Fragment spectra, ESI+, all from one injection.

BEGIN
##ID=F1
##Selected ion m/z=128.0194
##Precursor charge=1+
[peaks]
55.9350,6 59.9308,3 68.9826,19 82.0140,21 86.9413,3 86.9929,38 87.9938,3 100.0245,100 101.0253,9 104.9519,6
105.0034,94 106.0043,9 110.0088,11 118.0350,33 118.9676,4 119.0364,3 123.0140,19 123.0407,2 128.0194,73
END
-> Likely magnesium adduct ion: MgC3H6NO3+. Estimated probability 0.73. RT = 0.2 min

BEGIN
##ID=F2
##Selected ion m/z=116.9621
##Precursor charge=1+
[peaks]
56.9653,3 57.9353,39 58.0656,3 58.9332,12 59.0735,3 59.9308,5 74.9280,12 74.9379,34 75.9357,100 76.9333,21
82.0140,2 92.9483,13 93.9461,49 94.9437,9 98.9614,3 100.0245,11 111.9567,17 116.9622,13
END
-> Likely inorganic or metal-containing ion. Estimated probability 0.80. RT = 0.2 min

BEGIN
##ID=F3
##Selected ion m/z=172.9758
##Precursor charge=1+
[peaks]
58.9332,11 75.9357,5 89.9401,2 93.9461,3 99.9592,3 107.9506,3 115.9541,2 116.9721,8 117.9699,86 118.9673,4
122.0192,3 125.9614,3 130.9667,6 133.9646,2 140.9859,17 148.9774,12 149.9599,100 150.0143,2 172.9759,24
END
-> Likely inorganic or metal-containing ion. Estimated probability 0.80. RT = 0.2 min

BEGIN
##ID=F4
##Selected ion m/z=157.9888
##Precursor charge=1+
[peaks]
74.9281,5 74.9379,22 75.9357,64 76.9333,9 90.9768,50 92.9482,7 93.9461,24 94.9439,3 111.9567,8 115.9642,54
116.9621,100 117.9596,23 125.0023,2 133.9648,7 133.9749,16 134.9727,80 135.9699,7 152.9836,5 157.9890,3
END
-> Likely inorganic or metal-containing ion. Estimated probability 0.80. RT = 0.2 min

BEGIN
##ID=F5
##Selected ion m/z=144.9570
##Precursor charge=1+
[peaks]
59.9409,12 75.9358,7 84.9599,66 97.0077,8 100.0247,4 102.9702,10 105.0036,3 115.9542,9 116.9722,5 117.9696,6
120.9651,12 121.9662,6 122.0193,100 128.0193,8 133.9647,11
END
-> Likely inorganic or metal-containing ion. Estimated probability 0.80. RT = 0.2 min

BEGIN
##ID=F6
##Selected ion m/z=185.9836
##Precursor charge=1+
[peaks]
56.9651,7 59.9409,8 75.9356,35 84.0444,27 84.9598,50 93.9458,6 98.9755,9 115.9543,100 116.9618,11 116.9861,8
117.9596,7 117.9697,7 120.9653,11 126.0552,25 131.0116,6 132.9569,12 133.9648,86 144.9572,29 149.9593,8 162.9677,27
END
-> Likely inorganic or metal-containing ion. Estimated probability 0.80. RT = 0.2 min

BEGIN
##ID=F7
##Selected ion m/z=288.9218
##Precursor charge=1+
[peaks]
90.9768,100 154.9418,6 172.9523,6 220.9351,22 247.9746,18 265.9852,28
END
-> Likely inorganic or metal-containing ion. This scan alone may not settle the call. Estimated probability 0.78. RT = 0.3 min

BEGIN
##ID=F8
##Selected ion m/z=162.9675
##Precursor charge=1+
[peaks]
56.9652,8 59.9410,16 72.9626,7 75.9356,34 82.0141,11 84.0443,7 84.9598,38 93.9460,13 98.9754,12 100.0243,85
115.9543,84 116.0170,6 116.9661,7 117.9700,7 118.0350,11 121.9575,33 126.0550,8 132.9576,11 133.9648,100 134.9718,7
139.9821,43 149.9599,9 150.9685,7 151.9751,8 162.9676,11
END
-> Likely inorganic or metal-containing ion. Estimated probability 0.80. RT = 0.3 min

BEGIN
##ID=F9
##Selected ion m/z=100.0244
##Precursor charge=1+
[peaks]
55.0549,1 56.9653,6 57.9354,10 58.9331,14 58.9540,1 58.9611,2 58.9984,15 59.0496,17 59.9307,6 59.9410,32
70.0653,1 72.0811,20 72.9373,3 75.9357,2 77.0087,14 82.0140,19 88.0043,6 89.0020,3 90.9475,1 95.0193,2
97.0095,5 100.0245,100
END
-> Likely magnesium adduct ion: MgC2H6NO2+. This scan alone may not settle the call. Estimated probability 0.86. RT = 0.3 min

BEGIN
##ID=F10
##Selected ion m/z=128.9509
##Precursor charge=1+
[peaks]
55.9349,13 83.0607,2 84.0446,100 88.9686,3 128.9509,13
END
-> Ion formula probably C2H3Cl2O2+. This scan alone may not settle the call. Much of the strong signal is not assigned to this ion. RT = 0.3 min

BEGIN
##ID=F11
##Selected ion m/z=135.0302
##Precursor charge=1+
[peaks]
52.9322,2 55.0297,2 55.9349,6 56.0619,2 56.9653,2 68.0135,13[C3H2NO+ (C2HN3 lost)] 72.9375,5 74.9378,10 75.9357,53 76.9334,19
76.9371,2 80.0246,56[C3H2N3+ (C2HNO lost)] 92.9488,3 93.0084,12[C4HN2O+ (CH2N2 lost)] 93.9461,24 97.0082,3 107.0354,80[C4H3N4+ (CO lost)] 107.0493,11 111.9569,5 115.9641,4
116.9618,27 117.9597,12 135.0302,100[precursor]
END
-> Likely formula C5H2N4O ([M+H]+, ion C5H3N4O+). Estimated probability 0.81. RT = 0.4 min.
Chance of each structure for C5H2N4O [M+H]+: 6-oxopurine, O=C1N=CN=C2N=CN=C12 0.15; Pyrazolopyrimidinone, O=C1N=Nc2cncnc21 0.12; c1nc2nc3[nH]c(nc13)O2 0.06; something else 0.67

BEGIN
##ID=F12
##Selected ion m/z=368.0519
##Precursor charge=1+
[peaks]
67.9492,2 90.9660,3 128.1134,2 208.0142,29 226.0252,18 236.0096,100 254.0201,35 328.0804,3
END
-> Neutral losses: C5H8O4 to 236.0096. Ranked ion formulas (unconfirmed): C10H20KNO9P+ (86% of fragment height); C15H15NO8P+ (80% of fragment height). If right, neutral C10H20NO9P, [M+K]+. Under C10H20KNO9P+: fragments: 236.0096 C5H12KNO5P+, 226.0252 C4H14KNO5P+, 208.0142 C4H12KNO4P+. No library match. RT = 0.4 min

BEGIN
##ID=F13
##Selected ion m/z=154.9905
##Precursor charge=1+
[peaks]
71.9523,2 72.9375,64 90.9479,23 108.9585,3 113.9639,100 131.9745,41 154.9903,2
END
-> Likely inorganic or metal-containing ion. Estimated probability 0.80. RT = 0.5 min

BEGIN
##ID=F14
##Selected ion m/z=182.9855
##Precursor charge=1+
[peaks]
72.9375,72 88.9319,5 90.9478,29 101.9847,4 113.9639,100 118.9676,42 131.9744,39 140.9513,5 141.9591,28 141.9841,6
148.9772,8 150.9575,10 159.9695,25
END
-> Likely inorganic or metal-containing ion. Estimated probability 0.80. RT = 0.6 min

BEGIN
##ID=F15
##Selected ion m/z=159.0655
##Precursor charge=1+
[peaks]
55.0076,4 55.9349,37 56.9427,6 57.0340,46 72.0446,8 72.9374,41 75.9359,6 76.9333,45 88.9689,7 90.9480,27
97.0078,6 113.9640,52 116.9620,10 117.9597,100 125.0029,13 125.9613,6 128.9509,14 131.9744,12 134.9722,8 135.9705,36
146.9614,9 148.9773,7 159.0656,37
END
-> Likely inorganic or metal-containing ion. This scan alone may not settle the call. Estimated probability 0.78. RT = 0.6 min

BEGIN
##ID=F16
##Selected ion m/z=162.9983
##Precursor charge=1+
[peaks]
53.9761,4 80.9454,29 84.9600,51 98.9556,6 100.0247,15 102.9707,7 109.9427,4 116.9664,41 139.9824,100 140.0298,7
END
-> Likely inorganic or metal-containing ion. Estimated probability 0.80. RT = 0.6 min

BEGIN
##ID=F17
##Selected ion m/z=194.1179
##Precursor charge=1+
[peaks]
58.0657,20[C3H8N+] 71.9523,15 89.0598,4 107.0492,3[C7H7O+ (C4H9NO lost)] 111.9685,9 112.9786,6 129.9794,3 130.9893,4 135.0443,69[C8H7O2+ (C3H9N lost)] 136.0477,2
170.9741,1 194.1178,100[precursor]
END
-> Likely formula C11H16NO2 ([M]+, ion C11H16NO2+). Estimated probability 0.81. RT = 0.6 min.
Chance of each structure for C11H16NO2 [M]+: (4-carboxyphenyl)methyl-trimethylazanium, C[N+](C)(C)Cc1ccc(C(=O)O)cc1 0.48; (3-carboxyphenyl)methyl-trimethylazanium, C[N+](C)(C)Cc1cccc(C(=O)O)c1 0.03; something else 0.49

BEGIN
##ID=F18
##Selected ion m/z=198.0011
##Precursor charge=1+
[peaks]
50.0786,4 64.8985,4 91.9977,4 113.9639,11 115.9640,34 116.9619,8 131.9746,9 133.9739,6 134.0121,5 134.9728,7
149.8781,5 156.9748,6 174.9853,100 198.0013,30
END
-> Likely inorganic or metal-containing ion. Estimated probability 0.80. RT = 0.6 min

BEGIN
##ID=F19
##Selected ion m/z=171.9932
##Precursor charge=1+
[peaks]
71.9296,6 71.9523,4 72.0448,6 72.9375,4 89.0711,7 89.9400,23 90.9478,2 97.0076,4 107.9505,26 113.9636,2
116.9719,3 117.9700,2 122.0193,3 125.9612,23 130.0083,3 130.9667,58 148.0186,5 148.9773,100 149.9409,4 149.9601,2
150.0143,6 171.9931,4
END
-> Likely inorganic or metal-containing ion. Estimated probability 0.80. RT = 0.6 min

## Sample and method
MS platform: Q Exactive
Material: Sigma chemical standard mixture
Method: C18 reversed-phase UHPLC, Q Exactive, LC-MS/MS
Run type: standard
Project: ONR - Primary - Standards
